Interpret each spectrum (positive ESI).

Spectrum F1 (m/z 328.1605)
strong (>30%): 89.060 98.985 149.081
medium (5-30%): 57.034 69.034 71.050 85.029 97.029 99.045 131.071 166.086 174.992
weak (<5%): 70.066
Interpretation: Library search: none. Formula: undetermined. Fragments with one fitting formula: 149.081 C6H13O4+, 131.071 C6H11O3+, 99.045 C5H7O2+, 97.029 C5H5O2+. CE 27.5.

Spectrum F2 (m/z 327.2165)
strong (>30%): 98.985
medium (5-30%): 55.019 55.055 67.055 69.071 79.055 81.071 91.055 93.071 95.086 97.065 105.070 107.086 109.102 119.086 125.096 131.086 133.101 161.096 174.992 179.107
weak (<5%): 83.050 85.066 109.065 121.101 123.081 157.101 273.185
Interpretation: Likely formula C18H30O5 ([M+H]+, ion C18H31O5+). Much of the strong signal is not assigned to this ion. CE 27.5.

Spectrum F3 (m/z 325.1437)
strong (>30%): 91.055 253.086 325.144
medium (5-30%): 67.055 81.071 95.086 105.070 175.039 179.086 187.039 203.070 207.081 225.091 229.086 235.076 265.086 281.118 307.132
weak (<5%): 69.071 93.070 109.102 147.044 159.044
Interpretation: Likely formula C20H20O4 ([M+H]+, ion C20H21O4+). Class: Stilbenes. CE 27.5.
Annotated peaks: m/z 67.055 C5H7+; m/z 69.071 C5H9+; m/z 81.071 C6H9+; m/z 91.055 C7H7+; m/z 93.070 C7H9+; m/z 95.086 C7H11+; m/z 105.070 C8H9+; m/z 109.102 C8H13+; m/z 147.044 C9H7O2+ (C11H14O2 lost); m/z 159.044 C10H7O2+ (C10H14O2 lost); m/z 175.039 C10H7O3+ (C10H14O lost); m/z 179.086 C14H11+ (C6H10O4 lost); m/z 187.039 C11H7O3+ (C9H14O lost); m/z 203.070 C12H11O3+ (C8H10O lost); m/z 207.081 C15H11O+ (C5H10O3 lost); m/z 225.091 C15H13O2+ (C5H8O2 lost); m/z 229.086 C14H13O3+ (C6H8O lost); m/z 235.076 C16H11O2+ (C4H10O2 lost); m/z 253.086 C16H13O3+ (C4H8O lost); m/z 265.086 C17H13O3+ (C3H8O lost); m/z 281.118 C18H17O3+ (C2H4O lost); m/z 307.132 C20H19O3+ (H2O lost); m/z 325.144 C20H21O4+ precursor

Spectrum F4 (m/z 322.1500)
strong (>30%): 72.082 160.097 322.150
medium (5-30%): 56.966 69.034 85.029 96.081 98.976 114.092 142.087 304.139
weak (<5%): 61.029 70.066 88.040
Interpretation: Likely formula C13H23NO8 ([M+H]+, ion C13H24NO8+). CE 27.5.
Annotated peaks: m/z 61.029 C2H5O2+; m/z 69.034 C4H5O+; m/z 70.066 C4H8N+; m/z 72.082 C4H10N+; m/z 85.029 C4H5O2+; m/z 88.040 C3H6NO2+; m/z 96.081 C6H10N+; m/z 114.092 C6H12NO+; m/z 142.087 C7H12NO2+ (C6H12O6 lost); m/z 160.097 C7H14NO3+ (C6H10O5 lost); m/z 304.139 C13H22NO7+ (H2O lost); m/z 322.150 C13H24NO8+ precursor

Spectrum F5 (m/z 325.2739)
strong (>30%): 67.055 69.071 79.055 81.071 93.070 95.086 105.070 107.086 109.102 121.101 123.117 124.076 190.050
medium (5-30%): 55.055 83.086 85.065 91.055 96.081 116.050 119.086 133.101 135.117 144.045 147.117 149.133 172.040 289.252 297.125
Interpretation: Likely formula C20H36O3 ([M+H]+, ion C20H37O3+). CE 27.5.
Annotated peaks: m/z 55.055 C4H7+; m/z 67.055 C5H7+; m/z 69.071 C5H9+; m/z 79.055 C6H7+; m/z 81.071 C6H9+; m/z 83.086 C6H11+; m/z 85.065 C5H9O+; m/z 91.055 C7H7+; m/z 93.070 C7H9+; m/z 95.086 C7H11+; m/z 105.070 C8H9+; m/z 107.086 C8H11+; m/z 109.102 C8H13+; m/z 119.086 C9H11+; m/z 121.101 C9H13+; m/z 123.117 C9H15+; m/z 133.101 C10H13+ (C10H24O3 lost); m/z 135.117 C10H15+ (C10H22O3 lost); m/z 147.117 C11H15+ (C9H22O3 lost); m/z 149.133 C11H17+ (C9H20O3 lost); m/z 289.252 C20H33O+ (2 H2O lost)

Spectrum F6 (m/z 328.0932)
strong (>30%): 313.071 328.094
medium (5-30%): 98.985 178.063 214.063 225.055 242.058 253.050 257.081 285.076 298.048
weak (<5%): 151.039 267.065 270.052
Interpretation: Likely formula C16H13N3O5 ([M+H]+, ion C16H14N3O5+). CE 27.5.
Annotated peaks: m/z 151.039 C8H7O3+ (C8H7N3O2 lost); m/z 214.063 C13H10O3+•; m/z 225.055 C14H9O3+ (C2H5N3O2 lost); m/z 242.058 C14H10O4+•; m/z 253.050 C15H9O4+ (CH5N3O lost); m/z 257.081 C15H13O4+ (CHN3O lost); m/z 270.052 C13H8N3O4+ (C3H6O lost); m/z 313.071 C15H11N3O5+•; m/z 328.094 C16H14N3O5+ precursor

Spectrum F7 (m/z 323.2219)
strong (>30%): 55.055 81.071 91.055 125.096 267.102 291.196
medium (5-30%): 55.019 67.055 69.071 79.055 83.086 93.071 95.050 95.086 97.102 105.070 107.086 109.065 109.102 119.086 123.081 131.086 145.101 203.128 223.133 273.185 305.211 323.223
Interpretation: A weak lead: FA 18:4;O2 methyl ester, C19H30O4, [M+H]+. CE 27.5.
Annotated peaks: m/z 55.019 C3H3O+; m/z 55.055 C4H7+; m/z 67.055 C5H7+; m/z 69.071 C5H9+; m/z 79.055 C6H7+; m/z 81.071 C6H9+; m/z 83.086 C6H11+; m/z 91.055 C7H7+; m/z 93.071 C7H9+; m/z 95.050 C6H7O+; m/z 95.086 C7H11+; m/z 97.102 C7H13+; m/z 105.070 C8H9+; m/z 107.086 C8H11+; m/z 109.065 C7H9O+; m/z 109.102 C8H13+; m/z 119.086 C9H11+; m/z 123.081 C8H11O+; m/z 125.096 C8H13O+ (C11H18O3 lost); m/z 131.086 C10H11+ (C9H20O4 lost); m/z 145.101 C11H13+ (C8H18O4 lost); m/z 203.128 C10H19O4+ (C9H12 lost); m/z 223.133 C13H19O3+ (C6H12O lost); m/z 273.185 C18H25O2+ (CH6O2 lost); m/z 291.196 C18H27O3+ (CH4O lost); m/z 305.211 C19H29O3+ (H2O lost); m/z 323.223 C19H31O4+ precursor

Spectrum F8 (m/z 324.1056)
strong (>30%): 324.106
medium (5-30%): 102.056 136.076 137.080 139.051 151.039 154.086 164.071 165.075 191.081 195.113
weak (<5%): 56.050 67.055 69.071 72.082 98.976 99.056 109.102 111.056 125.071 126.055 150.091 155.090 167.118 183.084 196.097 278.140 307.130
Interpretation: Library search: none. Formula: undetermined. Fragments with one fitting formula: 154.086 C8H12NO2+, 150.091 C9H12NO+, 139.051 C6H7N2O2+, 136.076 C8H10NO+, 126.055 C6H8NO2+, 125.071 C6H9N2O+, 111.056 C5H7N2O+, 109.102 C8H13+, 102.056 C4H8NO2+, 99.056 C4H7N2O+. Often a marker: 136.076 (tyrosine immonium); isomers are possible. CE 27.5.

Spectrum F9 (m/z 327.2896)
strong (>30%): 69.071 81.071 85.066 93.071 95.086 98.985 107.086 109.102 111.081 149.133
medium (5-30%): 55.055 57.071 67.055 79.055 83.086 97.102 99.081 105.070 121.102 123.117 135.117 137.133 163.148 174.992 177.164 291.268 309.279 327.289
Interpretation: Likely formula C20H38O3 ([M+H]+, ion C20H39O3+). CE 27.5.
Annotated peaks: m/z 55.055 C4H7+; m/z 57.071 C4H9+; m/z 67.055 C5H7+; m/z 69.071 C5H9+; m/z 79.055 C6H7+; m/z 81.071 C6H9+; m/z 83.086 C6H11+; m/z 85.066 C5H9O+; m/z 93.071 C7H9+; m/z 95.086 C7H11+; m/z 97.102 C7H13+; m/z 99.081 C6H11O+; m/z 105.070 C8H9+; m/z 107.086 C8H11+; m/z 109.102 C8H13+; m/z 111.081 C7H11O+; m/z 121.102 C9H13+; m/z 123.117 C9H15+; m/z 135.117 C10H15+ (C10H24O3 lost); m/z 137.133 C10H17+ (C10H22O3 lost); m/z 149.133 C11H17+ (C9H22O3 lost); m/z 163.148 C12H19+ (C8H20O3 lost); m/z 177.164 C13H21+ (C7H18O3 lost); m/z 309.279 C20H37O2+ (H2O lost); m/z 327.289 C20H39O3+ precursor

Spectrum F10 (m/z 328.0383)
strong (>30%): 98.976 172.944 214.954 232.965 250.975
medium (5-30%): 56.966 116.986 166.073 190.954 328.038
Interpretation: Likely inorganic or metal-containing ion. CE 27.5.

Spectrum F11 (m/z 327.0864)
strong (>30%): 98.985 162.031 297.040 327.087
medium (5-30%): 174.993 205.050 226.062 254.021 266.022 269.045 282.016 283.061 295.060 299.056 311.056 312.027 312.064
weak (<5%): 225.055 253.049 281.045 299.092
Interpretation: Composition C18H15O6+; not identified further. CE 27.5.
Annotated peaks: m/z 162.031 C9H6O3+•; m/z 205.050 C11H9O4+ (C7H6O2 lost); m/z 225.055 C14H9O3+ (C4H6O3 lost); m/z 253.049 C15H9O4+ (C3H6O2 lost); m/z 269.045 C15H9O5+ (C3H6O lost); m/z 281.045 C16H9O5+ (C2H6O lost); m/z 283.061 C16H11O5+ (C2H4O lost); m/z 295.060 C17H11O5+ (CH4O lost); m/z 297.040 C16H9O6+ (C2H6 lost); m/z 299.056 C16H11O6+ (C2H4 lost); m/z 299.092 C17H15O5+ (CO lost); m/z 311.056 C17H11O6+ (CH4 lost); m/z 312.064 C17H12O6+•; m/z 327.087 C18H15O6+ precursor
Ranked candidates for C18H14O6 [M+H]+: Cuneatin methyl ether, COc1ccc2c(=O)c(-c3cc4c(cc3OC)OCO4)coc2c1 (0.40); other (0.60)

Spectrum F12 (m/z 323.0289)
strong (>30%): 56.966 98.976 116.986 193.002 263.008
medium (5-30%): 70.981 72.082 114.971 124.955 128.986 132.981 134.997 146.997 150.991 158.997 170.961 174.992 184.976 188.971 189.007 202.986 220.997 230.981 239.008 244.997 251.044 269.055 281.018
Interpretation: Likely calcium adduct ion: CaC9H15O10+. CE 27.5.

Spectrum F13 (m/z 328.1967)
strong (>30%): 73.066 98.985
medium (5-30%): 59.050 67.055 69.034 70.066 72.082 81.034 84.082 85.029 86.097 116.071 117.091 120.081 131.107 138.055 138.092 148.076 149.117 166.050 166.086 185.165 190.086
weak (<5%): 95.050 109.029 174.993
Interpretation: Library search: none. Formula: undetermined. Fragments with one fitting formula: 149.117 C7H17O3+, 131.107 C7H15O2+, 120.081 C8H10N+, 117.091 C6H13O2+, 116.071 C5H10NO2+. CE 27.5.

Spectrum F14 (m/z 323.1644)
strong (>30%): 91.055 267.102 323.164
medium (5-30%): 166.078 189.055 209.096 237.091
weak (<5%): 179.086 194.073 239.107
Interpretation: [M+H-H2O]+ of C21H24O4; probably COc1cc(CCc2ccccc2)c(C(=O)O)c(O)c1CC=C(C)C or a near isomer. CE 27.5.
Annotated peaks: m/z 91.055 C7H7+; m/z 179.086 C14H11+ (C7H12O3 lost); m/z 189.055 C11H9O3+ (C10H14 lost); m/z 209.096 C15H13O+ (C6H10O2 lost); m/z 237.091 C16H13O2+ (C5H10O lost); m/z 239.107 C16H15O2+ (C5H8O lost); m/z 267.102 C17H15O3+ (C4H8 lost); m/z 323.164 C21H23O3+ precursor
Ranked candidates for C21H24O4 [M+H-H2O]+: COc1cc(CCc2ccccc2)c(C(=O)O)c(O)c1CC=C(C)C (0.23); COc1c(CC=C(C)C)c(O)cc(CCc2ccccc2)c1C(=O)O (0.04); other (0.73)

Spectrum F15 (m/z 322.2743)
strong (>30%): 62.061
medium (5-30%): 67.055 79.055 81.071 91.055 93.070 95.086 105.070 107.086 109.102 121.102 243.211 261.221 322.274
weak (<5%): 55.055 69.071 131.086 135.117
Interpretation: A weak lead: NAE 18:3, C20H35NO2, [M+H]+. CE 27.5.
Annotated peaks: m/z 55.055 C4H7+; m/z 62.061 C2H8NO+; m/z 67.055 C5H7+; m/z 69.071 C5H9+; m/z 79.055 C6H7+; m/z 81.071 C6H9+; m/z 91.055 C7H7+; m/z 93.070 C7H9+; m/z 95.086 C7H11+; m/z 105.070 C8H9+; m/z 107.086 C8H11+; m/z 109.102 C8H13+; m/z 121.102 C9H13+; m/z 131.086 C10H11+ (C10H25NO2 lost); m/z 135.117 C10H15+ (C10H21NO2 lost); m/z 243.211 C18H27+ (C2H9NO2 lost); m/z 261.221 C18H29O+ (C2H7NO lost); m/z 322.274 C20H36NO2+ precursor

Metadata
Source given for the study: Amorpha fruticosa
Acquired on: Q Exactive
Dataset: Reference metabolome of Amorpha fruticosa, several tissues, redundant spectra removed
